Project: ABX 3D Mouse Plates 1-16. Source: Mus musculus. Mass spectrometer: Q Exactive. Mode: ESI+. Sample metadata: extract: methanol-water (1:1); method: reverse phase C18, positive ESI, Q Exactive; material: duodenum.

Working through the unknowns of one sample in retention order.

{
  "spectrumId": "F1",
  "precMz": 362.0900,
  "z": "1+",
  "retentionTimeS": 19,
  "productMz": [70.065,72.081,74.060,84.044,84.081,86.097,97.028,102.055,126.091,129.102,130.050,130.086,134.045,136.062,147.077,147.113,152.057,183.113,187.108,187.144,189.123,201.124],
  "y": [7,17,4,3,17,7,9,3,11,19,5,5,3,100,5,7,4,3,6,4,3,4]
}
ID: Small ions: 147.113 C6H15N2O2+, 136.062 C5H6N5+, 129.102 C6H13N2O+, 126.091 C7H12NO+, 97.028 C5H5O2+, 86.097 C5H12N+, 84.081 C5H10N+, 72.081 C4H10N+, 70.065 C4H8N+. Possible markers: 136.062 (protonated adenine), 84.081 (lysine or pipecolate immonium).

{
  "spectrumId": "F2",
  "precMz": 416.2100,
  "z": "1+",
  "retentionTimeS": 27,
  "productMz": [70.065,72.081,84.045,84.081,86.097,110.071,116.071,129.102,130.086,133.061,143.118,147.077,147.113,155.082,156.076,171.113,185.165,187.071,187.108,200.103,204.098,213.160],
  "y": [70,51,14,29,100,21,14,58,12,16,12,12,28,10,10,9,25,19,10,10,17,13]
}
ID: Small ions: 171.113 C8H15N2O2+, 156.076 C6H10N3O2+, 155.082 C7H11N2O2+, 147.113 C6H15N2O2+, 147.077 C5H11N2O3+, 143.118 C7H15N2O+, 130.086 C6H12NO2+, 129.102 C6H13N2O+, 116.071 C5H10NO2+, 110.071 C5H8N3+, 86.097 C5H12N+, 84.081 C5H10N+, 84.045 C4H6NO+, 72.081 C4H10N+, 70.065 C4H8N+. Possible markers: 110.071 (histidine immonium), 86.097 (leucine or isoleucine immonium), 84.081 (lysine or pipecolate immonium).

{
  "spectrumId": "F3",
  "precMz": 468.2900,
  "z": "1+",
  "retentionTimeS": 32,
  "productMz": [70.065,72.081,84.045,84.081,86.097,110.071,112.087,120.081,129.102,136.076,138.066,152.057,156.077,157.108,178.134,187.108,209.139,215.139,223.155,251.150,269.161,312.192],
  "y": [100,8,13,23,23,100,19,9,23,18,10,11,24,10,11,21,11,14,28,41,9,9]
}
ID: Small ions: 157.108 C6H13N4O+, 156.077 C6H10N3O2+, 138.066 C6H8N3O+, 136.076 C8H10NO+, 129.102 C6H13N2O+, 120.081 C8H10N+, 112.087 C5H10N3+, 110.071 C5H8N3+, 86.097 C5H12N+, 84.081 C5H10N+, 84.045 C4H6NO+, 72.081 C4H10N+, 70.065 C4H8N+. Possible markers: 136.076 (tyrosine immonium), 110.071 (histidine immonium), 86.097 (leucine or isoleucine immonium).

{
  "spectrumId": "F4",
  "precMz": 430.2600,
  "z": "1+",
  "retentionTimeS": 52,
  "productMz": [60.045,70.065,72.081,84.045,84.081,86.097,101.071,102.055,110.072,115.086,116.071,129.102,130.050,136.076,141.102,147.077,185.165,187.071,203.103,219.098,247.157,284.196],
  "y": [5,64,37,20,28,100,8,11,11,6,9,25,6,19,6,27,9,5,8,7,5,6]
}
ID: Small ions: 147.077 C5H11N2O3+, 136.076 C8H10NO+, 130.050 C5H8NO3+, 129.102 C6H13N2O+, 116.071 C5H10NO2+, 115.086 C5H11N2O+, 110.072 C5H8N3+, 102.055 C4H8NO2+, 101.071 C4H9N2O+, 86.097 C5H12N+, 84.081 C5H10N+, 84.045 C4H6NO+, 72.081 C4H10N+, 70.065 C4H8N+, 60.045 C2H6NO+. Possible markers: 136.076 (tyrosine immonium), 86.097 (leucine or isoleucine immonium), 84.081 (lysine or pipecolate immonium).

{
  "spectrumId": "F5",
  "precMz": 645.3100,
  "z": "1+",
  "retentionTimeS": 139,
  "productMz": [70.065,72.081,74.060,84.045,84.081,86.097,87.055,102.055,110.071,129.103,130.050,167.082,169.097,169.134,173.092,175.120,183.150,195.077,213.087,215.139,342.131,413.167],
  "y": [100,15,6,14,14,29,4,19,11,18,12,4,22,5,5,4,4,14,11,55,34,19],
  "ion": ["C4H8N+","C4H10N+","C3H8NO+","C4H6NO+","C5H10N+","C5H12N+","","C4H8NO2+","C5H8N3+","C6H13N2O+","C5H8NO3+","","C8H13N2O2+","C9H17N2O+","C7H13N2O3+","","","C9H11N2O3+","C9H13N2O4+","C10H19N2O3+","C14H20N3O7+",""]
}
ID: C27H45N6O12+; most likely C27H44N6O12 as [M+H]+. No structure assigned. Confidence 0.89.

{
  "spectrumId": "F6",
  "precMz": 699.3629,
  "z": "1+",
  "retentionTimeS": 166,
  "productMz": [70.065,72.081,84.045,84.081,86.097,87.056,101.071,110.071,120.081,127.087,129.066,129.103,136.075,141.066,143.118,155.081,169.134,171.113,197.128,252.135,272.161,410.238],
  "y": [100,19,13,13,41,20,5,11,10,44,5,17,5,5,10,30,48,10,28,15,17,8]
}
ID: Small ions: 171.113 C8H15N2O2+, 169.134 C9H17N2O+, 155.081 C7H11N2O2+, 129.103 C6H13N2O+, 127.087 C6H11N2O+, 120.081 C8H10N+, 110.071 C5H8N3+, 101.071 C4H9N2O+, 87.056 C3H7N2O+, 86.097 C5H12N+, 84.081 C5H10N+, 84.045 C4H6NO+, 72.081 C4H10N+, 70.065 C4H8N+. Possible markers: 86.097 (leucine or isoleucine immonium), 70.065 (proline immonium).

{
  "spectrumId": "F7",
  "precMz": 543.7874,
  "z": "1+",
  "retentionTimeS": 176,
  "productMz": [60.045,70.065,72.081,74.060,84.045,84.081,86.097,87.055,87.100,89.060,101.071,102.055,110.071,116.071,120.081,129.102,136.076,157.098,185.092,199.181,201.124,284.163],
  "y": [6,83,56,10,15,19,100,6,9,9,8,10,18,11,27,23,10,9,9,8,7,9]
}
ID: Small ions: 136.076 C8H10NO+, 129.102 C6H13N2O+, 120.081 C8H10N+, 116.071 C5H10NO2+, 110.071 C5H8N3+, 102.055 C4H8NO2+, 101.071 C4H9N2O+, 89.060 C4H9O2+, 87.055 C3H7N2O+, 86.097 C5H12N+, 84.081 C5H10N+, 84.045 C4H6NO+, 74.060 C3H8NO+, 72.081 C4H10N+, 70.065 C4H8N+, 60.045 C2H6NO+. Possible markers: 120.081 (phenylalanine immonium), 110.071 (histidine immonium), 86.097 (leucine or isoleucine immonium).

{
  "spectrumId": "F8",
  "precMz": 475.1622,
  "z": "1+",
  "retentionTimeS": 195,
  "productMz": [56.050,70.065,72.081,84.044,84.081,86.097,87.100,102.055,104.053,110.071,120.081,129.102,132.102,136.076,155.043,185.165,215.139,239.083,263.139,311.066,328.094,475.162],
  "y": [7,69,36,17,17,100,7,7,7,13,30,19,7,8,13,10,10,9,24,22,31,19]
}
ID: Ranked ion formulas (unconfirmed): C23H28N2O7P+ 0.10. Small ions: 136.076 C8H10NO+, 132.102 C6H14NO2+, 129.102 C6H13N2O+, 120.081 C8H10N+, 110.071 C5H8N3+, 102.055 C4H8NO2+, 86.097 C5H12N+, 84.081 C5H10N+, 84.044 C4H6NO+, 72.081 C4H10N+, 70.065 C4H8N+, 56.050 C3H6N+. Possible markers: 120.081 (phenylalanine immonium), 86.097 (leucine or isoleucine immonium), 84.081 (lysine or pipecolate immonium).

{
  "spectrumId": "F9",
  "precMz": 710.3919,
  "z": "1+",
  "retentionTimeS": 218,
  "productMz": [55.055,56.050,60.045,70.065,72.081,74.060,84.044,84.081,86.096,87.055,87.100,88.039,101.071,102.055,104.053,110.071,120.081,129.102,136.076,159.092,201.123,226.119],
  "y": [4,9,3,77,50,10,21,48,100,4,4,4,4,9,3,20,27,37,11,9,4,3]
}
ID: Small ions: 159.092 C10H11N2+, 136.076 C8H10NO+, 129.102 C6H13N2O+, 120.081 C8H10N+, 110.071 C5H8N3+, 102.055 C4H8NO2+, 86.096 C5H12N+, 84.081 C5H10N+, 84.044 C4H6NO+, 74.060 C3H8NO+, 72.081 C4H10N+, 70.065 C4H8N+, 56.050 C3H6N+. Possible markers: 120.081 (phenylalanine immonium), 110.071 (histidine immonium), 86.096 (leucine or isoleucine immonium).

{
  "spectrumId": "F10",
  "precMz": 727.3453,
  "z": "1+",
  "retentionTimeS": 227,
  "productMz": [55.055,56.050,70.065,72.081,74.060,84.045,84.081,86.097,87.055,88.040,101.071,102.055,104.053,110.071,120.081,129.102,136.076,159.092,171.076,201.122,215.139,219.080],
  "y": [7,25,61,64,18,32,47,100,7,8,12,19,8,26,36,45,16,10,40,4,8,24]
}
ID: Small ions: 171.076 C7H11N2O3+, 159.092 C10H11N2+, 136.076 C8H10NO+, 129.102 C6H13N2O+, 120.081 C8H10N+, 110.071 C5H8N3+, 102.055 C4H8NO2+, 101.071 C4H9N2O+, 88.040 C3H6NO2+, 87.055 C3H7N2O+, 86.097 C5H12N+, 84.081 C5H10N+, 84.045 C4H6NO+, 74.060 C3H8NO+, 72.081 C4H10N+, 70.065 C4H8N+, 56.050 C3H6N+, 55.055 C4H7+. Possible markers: 136.076 (tyrosine immonium), 120.081 (phenylalanine immonium), 110.071 (histidine immonium).

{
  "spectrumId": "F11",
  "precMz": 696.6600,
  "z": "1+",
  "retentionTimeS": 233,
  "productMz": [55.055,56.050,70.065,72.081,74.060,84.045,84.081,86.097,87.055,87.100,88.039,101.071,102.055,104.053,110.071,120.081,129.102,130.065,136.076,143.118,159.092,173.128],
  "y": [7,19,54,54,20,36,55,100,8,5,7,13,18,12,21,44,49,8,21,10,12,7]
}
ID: Ranked ion formulas (unconfirmed): C42H86N3O4+ 0.14. Small ions: 159.092 C10H11N2+, 143.118 C7H15N2O+, 136.076 C8H10NO+, 130.065 C9H8N+, 129.102 C6H13N2O+, 120.081 C8H10N+, 110.071 C5H8N3+, 102.055 C4H8NO2+, 101.071 C4H9N2O+, 88.039 C3H6NO2+, 87.055 C3H7N2O+, 86.097 C5H12N+, 84.081 C5H10N+, 84.045 C4H6NO+, 74.060 C3H8NO+, 72.081 C4H10N+, 70.065 C4H8N+, 56.050 C3H6N+, 55.055 C4H7+. Possible markers: 136.076 (tyrosine immonium), 120.081 (phenylalanine immonium), 110.071 (histidine immonium).

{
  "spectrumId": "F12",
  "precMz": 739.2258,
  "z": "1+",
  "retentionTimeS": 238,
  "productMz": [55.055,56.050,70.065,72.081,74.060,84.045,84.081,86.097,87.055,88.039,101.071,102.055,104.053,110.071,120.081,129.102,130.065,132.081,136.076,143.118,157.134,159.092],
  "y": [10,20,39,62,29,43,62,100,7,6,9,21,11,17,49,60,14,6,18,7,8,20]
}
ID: Small ions: 159.092 C10H11N2+, 157.134 C8H17N2O+, 143.118 C7H15N2O+, 136.076 C8H10NO+, 132.081 C9H10N+, 130.065 C9H8N+, 129.102 C6H13N2O+, 120.081 C8H10N+, 110.071 C5H8N3+, 102.055 C4H8NO2+, 101.071 C4H9N2O+, 88.039 C3H6NO2+, 87.055 C3H7N2O+, 86.097 C5H12N+, 84.081 C5H10N+, 84.045 C4H6NO+, 74.060 C3H8NO+, 72.081 C4H10N+, 70.065 C4H8N+, 56.050 C3H6N+, 55.055 C4H7+. Possible markers: 159.092 (tryptophan immonium), 136.076 (tyrosine immonium), 120.081 (phenylalanine immonium).

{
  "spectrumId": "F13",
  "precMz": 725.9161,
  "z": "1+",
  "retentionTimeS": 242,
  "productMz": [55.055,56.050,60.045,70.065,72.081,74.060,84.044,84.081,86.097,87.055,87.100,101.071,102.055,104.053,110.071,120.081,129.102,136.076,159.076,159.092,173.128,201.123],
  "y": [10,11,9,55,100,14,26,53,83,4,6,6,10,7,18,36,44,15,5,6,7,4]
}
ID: Small ions: 159.092 C10H11N2+, 136.076 C8H10NO+, 129.102 C6H13N2O+, 120.081 C8H10N+, 110.071 C5H8N3+, 102.055 C4H8NO2+, 101.071 C4H9N2O+, 86.097 C5H12N+, 84.081 C5H10N+, 84.044 C4H6NO+, 74.060 C3H8NO+, 72.081 C4H10N+, 70.065 C4H8N+, 60.045 C2H6NO+, 56.050 C3H6N+, 55.055 C4H7+. Possible markers: 120.081 (phenylalanine immonium), 110.071 (histidine immonium), 86.097 (leucine or isoleucine immonium).

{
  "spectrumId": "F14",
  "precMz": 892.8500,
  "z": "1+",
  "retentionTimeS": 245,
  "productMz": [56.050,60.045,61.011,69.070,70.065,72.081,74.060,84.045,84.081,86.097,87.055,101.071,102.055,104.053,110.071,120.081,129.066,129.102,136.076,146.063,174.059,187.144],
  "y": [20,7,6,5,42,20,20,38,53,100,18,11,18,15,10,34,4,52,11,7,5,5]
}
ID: Small ions: 136.076 C8H10NO+, 129.102 C6H13N2O+, 120.081 C8H10N+, 110.071 C5H8N3+, 102.055 C4H8NO2+, 101.071 C4H9N2O+, 87.055 C3H7N2O+, 86.097 C5H12N+, 84.081 C5H10N+, 84.045 C4H6NO+, 74.060 C3H8NO+, 72.081 C4H10N+, 70.065 C4H8N+, 69.070 C5H9+, 60.045 C2H6NO+, 56.050 C3H6N+. Possible markers: 120.081 (phenylalanine immonium), 86.097 (leucine or isoleucine immonium), 84.081 (lysine or pipecolate immonium).

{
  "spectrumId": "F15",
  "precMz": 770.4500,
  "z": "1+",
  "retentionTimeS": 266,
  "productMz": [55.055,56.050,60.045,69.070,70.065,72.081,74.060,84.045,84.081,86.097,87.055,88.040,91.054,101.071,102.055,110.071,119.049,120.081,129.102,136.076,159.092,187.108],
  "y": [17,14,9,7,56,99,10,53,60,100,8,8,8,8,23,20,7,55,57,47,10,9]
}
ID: Small ions: 159.092 C10H11N2+, 136.076 C8H10NO+, 129.102 C6H13N2O+, 120.081 C8H10N+, 110.071 C5H8N3+, 102.055 C4H8NO2+, 101.071 C4H9N2O+, 91.054 C7H7+, 88.040 C3H6NO2+, 87.055 C3H7N2O+, 86.097 C5H12N+, 84.081 C5H10N+, 84.045 C4H6NO+, 74.060 C3H8NO+, 72.081 C4H10N+, 70.065 C4H8N+, 69.070 C5H9+, 60.045 C2H6NO+, 56.050 C3H6N+, 55.055 C4H7+. Possible markers: 136.076 (tyrosine immonium), 120.081 (phenylalanine immonium), 110.071 (histidine immonium).

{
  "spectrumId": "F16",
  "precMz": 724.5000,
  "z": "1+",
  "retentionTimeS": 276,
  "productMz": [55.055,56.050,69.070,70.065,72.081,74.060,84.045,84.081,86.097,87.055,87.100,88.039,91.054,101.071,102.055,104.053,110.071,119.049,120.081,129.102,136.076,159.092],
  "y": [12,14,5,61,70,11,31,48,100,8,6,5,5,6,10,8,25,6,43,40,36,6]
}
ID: Small ions: 159.092 C10H11N2+, 136.076 C8H10NO+, 129.102 C6H13N2O+, 120.081 C8H10N+, 110.071 C5H8N3+, 102.055 C4H8NO2+, 101.071 C4H9N2O+, 87.055 C3H7N2O+, 86.097 C5H12N+, 84.081 C5H10N+, 84.045 C4H6NO+, 74.060 C3H8NO+, 72.081 C4H10N+, 70.065 C4H8N+, 69.070 C5H9+, 56.050 C3H6N+, 55.055 C4H7+. Possible markers: 136.076 (tyrosine immonium), 120.081 (phenylalanine immonium), 110.071 (histidine immonium).

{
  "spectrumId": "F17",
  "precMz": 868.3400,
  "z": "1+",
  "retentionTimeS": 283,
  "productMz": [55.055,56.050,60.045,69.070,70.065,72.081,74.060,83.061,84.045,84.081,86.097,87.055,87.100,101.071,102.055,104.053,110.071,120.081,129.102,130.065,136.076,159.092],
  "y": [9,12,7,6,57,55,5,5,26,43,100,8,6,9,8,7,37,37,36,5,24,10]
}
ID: Small ions: 159.092 C10H11N2+, 136.076 C8H10NO+, 130.065 C9H8N+, 129.102 C6H13N2O+, 120.081 C8H10N+, 110.071 C5H8N3+, 102.055 C4H8NO2+, 101.071 C4H9N2O+, 87.055 C3H7N2O+, 86.097 C5H12N+, 84.081 C5H10N+, 84.045 C4H6NO+, 74.060 C3H8NO+, 72.081 C4H10N+, 70.065 C4H8N+, 69.070 C5H9+, 60.045 C2H6NO+, 56.050 C3H6N+, 55.055 C4H7+. Possible markers: 136.076 (tyrosine immonium), 120.081 (phenylalanine immonium), 110.071 (histidine immonium).

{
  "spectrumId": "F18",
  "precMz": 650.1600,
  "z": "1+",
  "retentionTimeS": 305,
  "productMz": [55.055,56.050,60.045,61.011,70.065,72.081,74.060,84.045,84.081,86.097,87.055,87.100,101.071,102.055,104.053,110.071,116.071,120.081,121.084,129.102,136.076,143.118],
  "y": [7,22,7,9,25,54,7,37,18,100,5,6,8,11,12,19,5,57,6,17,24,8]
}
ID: Small ions: 136.076 C8H10NO+, 129.102 C6H13N2O+, 120.081 C8H10N+, 116.071 C5H10NO2+, 110.071 C5H8N3+, 102.055 C4H8NO2+, 101.071 C4H9N2O+, 87.055 C3H7N2O+, 86.097 C5H12N+, 84.081 C5H10N+, 84.045 C4H6NO+, 74.060 C3H8NO+, 72.081 C4H10N+, 70.065 C4H8N+, 60.045 C2H6NO+, 56.050 C3H6N+, 55.055 C4H7+. Possible markers: 136.076 (tyrosine immonium), 120.081 (phenylalanine immonium), 110.071 (histidine immonium).

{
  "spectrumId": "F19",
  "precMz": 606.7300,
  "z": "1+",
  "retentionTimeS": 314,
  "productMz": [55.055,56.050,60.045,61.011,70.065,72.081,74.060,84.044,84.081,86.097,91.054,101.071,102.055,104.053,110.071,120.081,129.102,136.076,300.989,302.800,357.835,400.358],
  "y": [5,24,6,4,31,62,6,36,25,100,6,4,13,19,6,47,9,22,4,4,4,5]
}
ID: Small ions: 136.076 C8H10NO+, 129.102 C6H13N2O+, 120.081 C8H10N+, 110.071 C5H8N3+, 102.055 C4H8NO2+, 91.054 C7H7+, 86.097 C5H12N+, 84.081 C5H10N+, 84.044 C4H6NO+, 74.060 C3H8NO+, 72.081 C4H10N+, 70.065 C4H8N+, 60.045 C2H6NO+, 56.050 C3H6N+. Possible markers: 136.076 (tyrosine immonium), 120.081 (phenylalanine immonium), 86.097 (leucine or isoleucine immonium).

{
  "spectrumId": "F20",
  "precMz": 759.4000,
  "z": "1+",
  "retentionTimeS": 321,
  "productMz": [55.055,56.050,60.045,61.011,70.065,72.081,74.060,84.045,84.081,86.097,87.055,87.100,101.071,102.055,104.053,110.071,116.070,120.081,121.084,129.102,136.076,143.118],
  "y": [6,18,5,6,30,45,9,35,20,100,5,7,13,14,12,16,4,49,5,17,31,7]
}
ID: Small ions: 143.118 C7H15N2O+, 136.076 C8H10NO+, 129.102 C6H13N2O+, 120.081 C8H10N+, 110.071 C5H8N3+, 102.055 C4H8NO2+, 101.071 C4H9N2O+, 87.055 C3H7N2O+, 86.097 C5H12N+, 84.081 C5H10N+, 84.045 C4H6NO+, 74.060 C3H8NO+, 72.081 C4H10N+, 70.065 C4H8N+, 56.050 C3H6N+, 55.055 C4H7+. Possible markers: 136.076 (tyrosine immonium), 120.081 (phenylalanine immonium), 110.071 (histidine immonium).

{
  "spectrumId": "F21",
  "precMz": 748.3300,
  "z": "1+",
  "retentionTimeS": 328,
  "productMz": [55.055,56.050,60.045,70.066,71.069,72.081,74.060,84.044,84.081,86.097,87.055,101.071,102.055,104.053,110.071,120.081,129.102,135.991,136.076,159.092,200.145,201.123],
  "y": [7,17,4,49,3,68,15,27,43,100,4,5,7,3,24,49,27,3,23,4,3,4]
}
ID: Small ions: 136.076 C8H10NO+, 129.102 C6H13N2O+, 120.081 C8H10N+, 110.071 C5H8N3+, 102.055 C4H8NO2+, 101.071 C4H9N2O+, 86.097 C5H12N+, 84.081 C5H10N+, 84.044 C4H6NO+, 74.060 C3H8NO+, 72.081 C4H10N+, 70.066 C4H8N+, 56.050 C3H6N+, 55.055 C4H7+. Possible markers: 136.076 (tyrosine immonium), 120.081 (phenylalanine immonium), 110.071 (histidine immonium).

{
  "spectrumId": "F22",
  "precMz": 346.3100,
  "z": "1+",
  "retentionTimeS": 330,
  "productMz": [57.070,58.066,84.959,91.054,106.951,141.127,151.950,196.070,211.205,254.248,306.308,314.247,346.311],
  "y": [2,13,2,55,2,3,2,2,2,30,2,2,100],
  "ion": ["","C3H8N+","","C7H7+","","C9H17O+","","","","C16H32NO+","","","precursor"]
}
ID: Tentatively CC(=O)CCCCCCCCCCCC[N+](C)(C)Cc1ccccc1 or a related isomer (C23H40NO, [M]+). Likely class: Benzene and substituted derivatives. Confidence 0.62.
Ranked candidates for C23H40NO [M]+: CC(=O)CCCCCCCCCCCC[N+](C)(C)Cc1ccccc1 (0.62) | something else (0.38)
